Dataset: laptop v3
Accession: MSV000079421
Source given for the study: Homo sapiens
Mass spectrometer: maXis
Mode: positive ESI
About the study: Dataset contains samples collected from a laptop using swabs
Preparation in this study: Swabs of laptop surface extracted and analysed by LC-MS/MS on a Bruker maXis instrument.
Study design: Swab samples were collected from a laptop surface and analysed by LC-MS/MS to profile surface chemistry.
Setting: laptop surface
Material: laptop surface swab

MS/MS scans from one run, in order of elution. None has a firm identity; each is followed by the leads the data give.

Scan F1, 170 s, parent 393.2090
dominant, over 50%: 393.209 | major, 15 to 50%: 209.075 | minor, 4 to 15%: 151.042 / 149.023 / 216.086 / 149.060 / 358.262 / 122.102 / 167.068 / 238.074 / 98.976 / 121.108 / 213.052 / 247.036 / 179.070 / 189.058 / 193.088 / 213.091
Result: Unknown.

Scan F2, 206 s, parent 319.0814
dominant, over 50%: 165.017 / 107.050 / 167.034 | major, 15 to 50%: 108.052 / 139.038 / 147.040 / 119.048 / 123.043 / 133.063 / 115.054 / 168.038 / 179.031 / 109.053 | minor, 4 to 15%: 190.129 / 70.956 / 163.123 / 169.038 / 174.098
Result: Likely formula C16H14O7 ([M+H]+, ion C16H15O7+). Much of the strong signal is not assigned to this ion.

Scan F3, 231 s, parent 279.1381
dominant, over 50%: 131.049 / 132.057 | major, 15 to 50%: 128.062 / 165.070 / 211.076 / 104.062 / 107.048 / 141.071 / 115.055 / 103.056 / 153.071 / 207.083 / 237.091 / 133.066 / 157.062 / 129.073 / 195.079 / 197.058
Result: Best ion formula, uncertain: C19H19O2+.

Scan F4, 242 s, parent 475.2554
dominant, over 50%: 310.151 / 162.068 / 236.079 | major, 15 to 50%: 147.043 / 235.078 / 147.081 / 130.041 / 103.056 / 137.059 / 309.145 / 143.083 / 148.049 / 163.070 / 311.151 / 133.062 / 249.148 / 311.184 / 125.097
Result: No annotation.

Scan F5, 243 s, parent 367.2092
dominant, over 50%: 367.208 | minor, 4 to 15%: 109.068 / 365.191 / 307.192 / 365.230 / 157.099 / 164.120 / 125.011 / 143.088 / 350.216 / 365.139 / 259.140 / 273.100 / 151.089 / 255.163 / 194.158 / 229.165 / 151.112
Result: Best ion formula, uncertain: C18H32NaO6+.

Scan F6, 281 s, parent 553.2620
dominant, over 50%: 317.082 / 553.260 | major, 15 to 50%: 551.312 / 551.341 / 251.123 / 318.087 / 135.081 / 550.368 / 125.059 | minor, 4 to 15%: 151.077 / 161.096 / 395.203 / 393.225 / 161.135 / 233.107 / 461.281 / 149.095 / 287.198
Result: Best ion formula, uncertain: C26H42NaO11+.

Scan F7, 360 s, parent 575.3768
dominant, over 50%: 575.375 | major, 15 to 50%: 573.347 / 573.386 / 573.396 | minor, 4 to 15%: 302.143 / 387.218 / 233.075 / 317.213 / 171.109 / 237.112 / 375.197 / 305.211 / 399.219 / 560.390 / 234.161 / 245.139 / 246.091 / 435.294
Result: No annotation.

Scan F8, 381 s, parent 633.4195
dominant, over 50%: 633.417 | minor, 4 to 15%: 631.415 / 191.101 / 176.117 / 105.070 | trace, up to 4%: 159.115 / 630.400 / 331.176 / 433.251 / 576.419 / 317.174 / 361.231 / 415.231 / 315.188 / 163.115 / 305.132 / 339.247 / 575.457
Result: Small ions: 105.070 C8H9+.

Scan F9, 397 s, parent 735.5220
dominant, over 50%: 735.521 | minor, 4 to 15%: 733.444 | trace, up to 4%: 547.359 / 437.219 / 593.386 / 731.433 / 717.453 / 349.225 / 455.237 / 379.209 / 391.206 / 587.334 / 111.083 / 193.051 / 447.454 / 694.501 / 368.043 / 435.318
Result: No confident match or formula.

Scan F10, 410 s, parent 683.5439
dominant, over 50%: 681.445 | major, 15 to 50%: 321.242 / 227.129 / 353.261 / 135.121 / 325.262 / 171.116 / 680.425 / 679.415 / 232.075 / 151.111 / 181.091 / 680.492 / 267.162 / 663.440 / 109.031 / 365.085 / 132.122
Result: The ion is C38H76NaO8+. This scan alone may not settle the call. Much of the strong signal is not assigned to this ion.

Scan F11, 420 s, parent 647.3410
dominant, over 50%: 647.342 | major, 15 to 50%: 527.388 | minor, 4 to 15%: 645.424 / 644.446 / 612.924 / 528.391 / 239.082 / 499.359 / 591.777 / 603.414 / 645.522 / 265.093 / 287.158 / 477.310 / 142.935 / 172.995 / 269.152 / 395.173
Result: Unassigned.

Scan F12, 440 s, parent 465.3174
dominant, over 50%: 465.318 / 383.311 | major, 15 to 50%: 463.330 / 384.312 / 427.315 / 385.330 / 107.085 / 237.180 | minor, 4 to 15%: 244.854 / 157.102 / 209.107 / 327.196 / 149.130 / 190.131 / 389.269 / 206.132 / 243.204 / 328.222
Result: Small ions: 157.102 C12H13+, 107.085 C8H11+.

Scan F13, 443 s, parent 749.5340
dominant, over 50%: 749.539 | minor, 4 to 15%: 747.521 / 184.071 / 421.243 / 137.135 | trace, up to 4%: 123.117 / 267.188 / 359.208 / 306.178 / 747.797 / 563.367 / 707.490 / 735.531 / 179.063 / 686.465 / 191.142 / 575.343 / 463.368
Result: Precursor loses C3H6 to 707.490. Small ions: 123.117 C9H15+.

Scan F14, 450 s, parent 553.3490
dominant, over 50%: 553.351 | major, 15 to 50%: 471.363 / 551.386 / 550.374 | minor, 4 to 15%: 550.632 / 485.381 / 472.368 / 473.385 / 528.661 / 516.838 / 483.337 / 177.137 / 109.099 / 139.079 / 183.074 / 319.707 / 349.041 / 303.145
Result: Precursor loses HPO3 to 473.385.

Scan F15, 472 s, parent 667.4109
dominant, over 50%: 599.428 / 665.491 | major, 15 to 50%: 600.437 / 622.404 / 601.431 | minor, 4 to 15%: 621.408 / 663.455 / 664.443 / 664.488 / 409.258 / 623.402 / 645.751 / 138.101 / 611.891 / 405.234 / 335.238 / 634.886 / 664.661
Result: Precursor loses CH2O2 to 621.408.

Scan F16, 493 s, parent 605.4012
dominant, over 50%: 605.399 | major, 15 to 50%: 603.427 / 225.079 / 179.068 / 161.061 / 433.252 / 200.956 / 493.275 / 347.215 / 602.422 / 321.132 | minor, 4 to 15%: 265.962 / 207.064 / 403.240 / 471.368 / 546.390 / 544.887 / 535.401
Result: No annotation.

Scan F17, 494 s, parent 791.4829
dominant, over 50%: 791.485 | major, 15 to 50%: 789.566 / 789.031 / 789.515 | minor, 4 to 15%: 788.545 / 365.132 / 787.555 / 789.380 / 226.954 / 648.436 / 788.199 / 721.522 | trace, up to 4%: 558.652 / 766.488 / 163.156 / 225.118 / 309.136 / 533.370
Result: Small ions: 163.156 C6H19N4O+.

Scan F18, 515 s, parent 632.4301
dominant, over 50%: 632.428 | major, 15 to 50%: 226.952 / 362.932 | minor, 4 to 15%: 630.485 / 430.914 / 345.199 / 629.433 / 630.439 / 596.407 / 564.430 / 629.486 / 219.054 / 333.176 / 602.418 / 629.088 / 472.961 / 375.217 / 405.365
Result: Precursor loses CH2O to 602.418, 2 H2O to 596.407.

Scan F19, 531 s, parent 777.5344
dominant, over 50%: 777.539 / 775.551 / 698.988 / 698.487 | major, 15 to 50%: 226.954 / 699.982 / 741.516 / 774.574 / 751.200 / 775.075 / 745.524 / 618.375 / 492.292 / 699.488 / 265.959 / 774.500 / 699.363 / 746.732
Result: Precursor loses 2 H2O to 741.516, C6H6 to 699.488.

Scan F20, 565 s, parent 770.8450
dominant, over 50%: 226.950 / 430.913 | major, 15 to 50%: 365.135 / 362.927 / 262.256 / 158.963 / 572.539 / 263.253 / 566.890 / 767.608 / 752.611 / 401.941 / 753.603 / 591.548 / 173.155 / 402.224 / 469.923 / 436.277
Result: Likely salt cluster ion: C11H7O18F6Na10+. This scan alone may not settle the call.
